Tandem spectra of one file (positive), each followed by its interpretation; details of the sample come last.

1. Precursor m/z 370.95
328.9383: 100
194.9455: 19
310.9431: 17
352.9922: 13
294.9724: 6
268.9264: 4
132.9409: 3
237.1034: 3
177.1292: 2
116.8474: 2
Likely inorganic or metal-containing ion. Confidence 0.65. Retention time: 3769 s.

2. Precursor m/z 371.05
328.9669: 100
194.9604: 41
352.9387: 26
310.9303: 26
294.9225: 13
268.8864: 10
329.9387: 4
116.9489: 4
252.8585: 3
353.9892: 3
Likely inorganic or metal-containing ion. Confidence 0.65. Retention time: 3776 s.

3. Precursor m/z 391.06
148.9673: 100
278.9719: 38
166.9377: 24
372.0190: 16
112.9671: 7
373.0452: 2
Likely inorganic or metal-containing ion. Confidence 0.65. Retention time: 3780 s.

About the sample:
Source given for the study: Uncultured marine microbial community
MS platform: LTQ
Sample metadata: material: marine particulate organic matter; extract: intact polar lipids; method: positive ionization, LTQ; setting: water column depth 140 m
Dataset: Intact Polar Lipids from Marine Particulate Org Surface
Repository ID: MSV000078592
